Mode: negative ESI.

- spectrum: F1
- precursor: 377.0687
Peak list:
#1 [297.113,77] (C18H17O4-)
#2 [298.115,2]
#3 [377.069,100] (C18H17O7S- (precursor))
Ion C18H17O7S-, likely [M-H]- of C18H18O7S; structure open. Confidence 0.89. Observed at 4.3 min. CE 30.

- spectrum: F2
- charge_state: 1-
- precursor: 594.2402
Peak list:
#1 [514.283,100] (C26H44NO7S-)
#2 [515.286,7]
Ion C26H44NO10S2-, likely [M-H]- of C26H45NO10S2; structure open. Class: Steroids and steroid derivatives. Confidence 0.89. Observed at 4.2 min. CE 30.
Possible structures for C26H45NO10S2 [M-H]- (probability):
  12% CC(CCC(=O)NCCS(=O)(=O)O)C1CCC2C3C(OS(=O)(=O)O)CC4CC(O)CCC4(C)C3CC(O)C12C
  10% CC(CCC(=O)NCCS(=O)(=O)O)C1CCC2C3C(OS(=O)(=O)O)C(O)C4CC(O)CCC4(C)C3CCC12C
  10% 3-Sulfocholyltaurine, CC(CCC(=O)NCCS(=O)(=O)O)C1CCC2C3C(O)CC4CC(OS(=O)(=O)O)CCC4(C)C3CC(O)C12C
  68% something else

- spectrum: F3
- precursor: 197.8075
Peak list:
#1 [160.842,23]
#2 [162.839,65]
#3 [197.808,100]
Likely inorganic or metal-containing ion. Confidence 0.65. Observed at 4.1 min. CE 30.

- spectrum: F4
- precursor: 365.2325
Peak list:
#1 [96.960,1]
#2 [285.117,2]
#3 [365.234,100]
Composition C21H33O5-; not identified further. A better scan would help confirm this. Observed at 4.3 min. CE 30.

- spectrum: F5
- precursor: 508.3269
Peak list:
#1 [74.025,5] (C2H4NO2-)
#2 [118.051,3]
#3 [296.110,2]
#4 [297.118,16]
#5 [420.311,6] (C25H42NO4-)
#6 [430.295,13] (C26H40NO4-)
#7 [446.287,7]
#8 [464.301,84] (C26H42NO6-)
#9 [465.304,3]
#10 [508.328,100] (C28H46NO7- (precursor))
Likely Thr-CA, CC(O)C(NC(=O)CCC(C)C1CCC2C3C(O)CC4CC(O)CCC4(C)C3CC(O)C12C)C(=O)O or a close isomer (C28H47NO7, [M-H]-). Class: Steroids and steroid derivatives. Confidence 0.78. Observed at 4.2 min. CE 30.

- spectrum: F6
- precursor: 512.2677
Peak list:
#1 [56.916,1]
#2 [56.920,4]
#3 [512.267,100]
Ion formula probably C26H42NO7S-. This ion alone may not settle the call. Observed at 4.2 min. CE 30.

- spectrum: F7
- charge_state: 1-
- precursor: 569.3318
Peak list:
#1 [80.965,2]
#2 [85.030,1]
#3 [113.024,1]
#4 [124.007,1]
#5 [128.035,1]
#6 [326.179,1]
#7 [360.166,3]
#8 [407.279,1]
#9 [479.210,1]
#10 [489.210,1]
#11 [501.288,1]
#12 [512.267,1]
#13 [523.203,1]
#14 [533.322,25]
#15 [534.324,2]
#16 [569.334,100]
Ion formula probably C30H49O10-. A better scan would help confirm this. Observed at 4.1 min. CE 30.

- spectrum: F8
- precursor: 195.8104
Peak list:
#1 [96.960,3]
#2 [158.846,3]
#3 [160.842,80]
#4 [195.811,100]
Likely inorganic or metal-containing ion. A better scan would help confirm this. Confidence 0.77. Observed at 4.1 min. CE 30.

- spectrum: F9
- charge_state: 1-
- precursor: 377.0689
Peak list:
#1 [297.112,76] (C18H17O4-)
#2 [377.068,100] (C18H17O7S- (precursor))
Ion C18H17O7S-, likely [M-H]- of C18H18O7S; structure open. Confidence 0.89. Observed at 4.1 min. CE 30.

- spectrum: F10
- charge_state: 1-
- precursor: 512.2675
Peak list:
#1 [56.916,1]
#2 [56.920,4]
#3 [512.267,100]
Ion formula probably C26H42NO7S-. This ion alone may not settle the call. Observed at 4.2 min. CE 30.

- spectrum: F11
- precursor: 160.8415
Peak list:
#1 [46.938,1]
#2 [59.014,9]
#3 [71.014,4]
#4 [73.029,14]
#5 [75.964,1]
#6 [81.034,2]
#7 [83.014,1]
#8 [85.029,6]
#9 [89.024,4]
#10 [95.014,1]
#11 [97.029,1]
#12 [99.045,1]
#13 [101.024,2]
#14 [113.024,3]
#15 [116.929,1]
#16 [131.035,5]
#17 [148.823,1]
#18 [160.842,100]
No formula scored well. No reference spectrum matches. Observed at 4.1 min. CE 30.

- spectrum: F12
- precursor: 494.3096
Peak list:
#1 [54.918,47]
#2 [80.965,6]
#3 [297.120,15]
#4 [448.306,100] (C26H42NO5-)
#5 [464.299,11]
Ion formula probably C27H44NO7-. A better scan would help confirm this. Confidence 0.85. The spectrum may be mixed. Observed at 4.3 min. CE 30.

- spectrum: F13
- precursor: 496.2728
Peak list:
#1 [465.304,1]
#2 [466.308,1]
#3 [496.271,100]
Ion formula probably C26H42NO6S-. This ion alone may not settle the call. Observed at 4.2 min. CE 30.

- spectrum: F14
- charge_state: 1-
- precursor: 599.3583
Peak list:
#1 [553.337,3]
#2 [563.380,100] (C30H51N4O6-)
#3 [564.383,6]
Ion formula probably C30H52ClN4O6-. Confidence 0.54. Observed at 4.1 min. CE 30.

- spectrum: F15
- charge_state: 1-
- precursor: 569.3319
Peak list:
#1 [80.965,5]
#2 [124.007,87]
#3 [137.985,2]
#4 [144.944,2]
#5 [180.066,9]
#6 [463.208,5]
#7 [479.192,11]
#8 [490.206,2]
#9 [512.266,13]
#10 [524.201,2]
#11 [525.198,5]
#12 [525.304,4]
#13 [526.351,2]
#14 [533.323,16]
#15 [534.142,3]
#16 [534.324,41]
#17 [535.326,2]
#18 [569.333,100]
Ion formula probably C30H49O10-. A better scan would help confirm this. Observed at 4.2 min. CE 30.

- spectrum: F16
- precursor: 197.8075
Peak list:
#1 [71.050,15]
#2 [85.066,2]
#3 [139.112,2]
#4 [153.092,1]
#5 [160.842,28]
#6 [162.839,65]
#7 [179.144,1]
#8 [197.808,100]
Likely inorganic or metal-containing ion. A better scan would help confirm this. Confidence 0.78. Observed at 4.2 min. CE 30.

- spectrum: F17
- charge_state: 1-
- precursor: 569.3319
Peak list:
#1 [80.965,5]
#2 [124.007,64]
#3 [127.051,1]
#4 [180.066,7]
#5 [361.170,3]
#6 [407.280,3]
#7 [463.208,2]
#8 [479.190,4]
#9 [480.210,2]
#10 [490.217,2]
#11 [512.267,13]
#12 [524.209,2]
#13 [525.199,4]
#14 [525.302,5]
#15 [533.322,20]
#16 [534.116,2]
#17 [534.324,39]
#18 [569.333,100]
Ion formula probably C30H49O10-. A better scan would help confirm this. Observed at 4.2 min. CE 30.

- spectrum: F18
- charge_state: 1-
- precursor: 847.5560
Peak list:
#1 [423.273,100] (C24H39O6-)
#2 [424.277,6]
Ion formula probably C48H79O12-. Class: Steroids and steroid derivatives. Confidence 0.74. Observed at 4.2 min. CE 30.

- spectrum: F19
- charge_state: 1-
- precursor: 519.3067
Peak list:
#1 [57.926,29]
#2 [73.029,11] (C3H5O2-)
#3 [74.025,22] (C2H4NO2-)
#4 [85.029,12] (C4H5O2-)
#5 [87.009,86] (C3H3O3-)
#6 [96.009,15] (C4H2NO2-)
#7 [96.960,9]
#8 [103.040,25] (C4H7O3-)
#9 [113.024,6] (C5H5O3-)
#10 [115.003,12] (C4H3O4-)
#11 [124.007,7]
#12 [131.046,8] (C4H7N2O3-)
#13 [157.014,25] (C6H5O5-)
#14 [175.025,100] (C6H7O6-)
#15 [406.287,8]
#16 [446.291,16] (C26H40NO5-)
#17 [477.333,34]
#18 [503.305,22]
Ion C28H43N2O7-, likely [M-H]- of C28H44N2O7; structure open. Class: Steroids and steroid derivatives. A better scan would help confirm this. Confidence 0.89. Observed at 4.2 min. CE 30.
Possible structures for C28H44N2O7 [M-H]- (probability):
  7% CC(CCC(=O)NC(CC(N)=O)C(=O)O)C1CCC2C3C(O)CC4CC(O)CCC4(C)C3CC(=O)C12C (in silico)
  7% CC(CCC(=O)NC(CC(N)=O)C(=O)O)C1CCC2C3C(=O)C(O)C4CC(O)CCC4(C)C3CCC12C (in silico)
  86% something else

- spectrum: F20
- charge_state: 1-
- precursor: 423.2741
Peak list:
#1 [59.014,100] (C2H3O2-)
#2 [60.017,9]
#3 [328.235,5]
#4 [346.247,2]
#5 [362.235,5]
#6 [363.253,13] (C22H35O4-)
#7 [364.256,55]
#8 [423.274,52] (C24H39O6- (precursor))
Ion formula probably C24H39O6-. Possibly formed in the source. Confidence 0.78. Observed at 4.1 min. CE 30.

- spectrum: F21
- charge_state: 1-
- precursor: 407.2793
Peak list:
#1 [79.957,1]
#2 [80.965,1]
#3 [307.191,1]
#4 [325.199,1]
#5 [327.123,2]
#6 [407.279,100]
Ion formula probably C24H39O5-. Observed at 4.1 min. CE 30.

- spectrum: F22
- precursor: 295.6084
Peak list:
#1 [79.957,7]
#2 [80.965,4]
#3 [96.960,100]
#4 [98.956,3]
Likely inorganic or metal-containing ion. Confidence 0.80. Observed at 4.2 min. CE 30.

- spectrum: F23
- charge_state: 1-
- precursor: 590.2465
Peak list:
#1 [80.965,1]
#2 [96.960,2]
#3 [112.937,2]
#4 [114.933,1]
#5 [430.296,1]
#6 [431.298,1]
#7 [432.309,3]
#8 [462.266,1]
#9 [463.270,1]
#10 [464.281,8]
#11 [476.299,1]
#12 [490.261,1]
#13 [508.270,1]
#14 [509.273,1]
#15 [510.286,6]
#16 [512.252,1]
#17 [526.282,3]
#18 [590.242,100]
Ion C27H44NO9S2-, likely [M-H]- of C27H45NO9S2; structure open. Observed at 4.2 min. CE 30.

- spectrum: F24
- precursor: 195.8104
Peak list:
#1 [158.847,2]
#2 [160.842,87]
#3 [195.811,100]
Likely inorganic or metal-containing ion. A better scan would help confirm this. Confidence 0.77. Observed at 4.2 min. CE 30.

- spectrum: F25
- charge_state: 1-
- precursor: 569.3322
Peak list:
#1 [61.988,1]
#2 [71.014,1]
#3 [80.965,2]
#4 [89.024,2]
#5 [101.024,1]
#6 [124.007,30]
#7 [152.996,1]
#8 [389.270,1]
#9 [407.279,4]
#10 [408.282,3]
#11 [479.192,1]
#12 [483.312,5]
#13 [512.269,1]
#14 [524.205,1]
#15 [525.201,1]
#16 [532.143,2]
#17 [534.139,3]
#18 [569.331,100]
Ion formula probably C30H49O10-. A better scan would help confirm this. Observed at 4.2 min. CE 30.

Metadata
Sample origin: Mus musculus
MS platform: Thermo Orbitrap Exploris 120
Preparation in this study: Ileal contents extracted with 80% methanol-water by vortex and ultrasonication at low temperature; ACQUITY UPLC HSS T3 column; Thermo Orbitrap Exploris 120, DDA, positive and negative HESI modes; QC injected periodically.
Time: 8 weeks
Dose: 0 mg/kg
Extract: 80% methanol-water
Treatment: saline control (gavage)
Strain: C57BL/6J
Material: ileal contents
Title: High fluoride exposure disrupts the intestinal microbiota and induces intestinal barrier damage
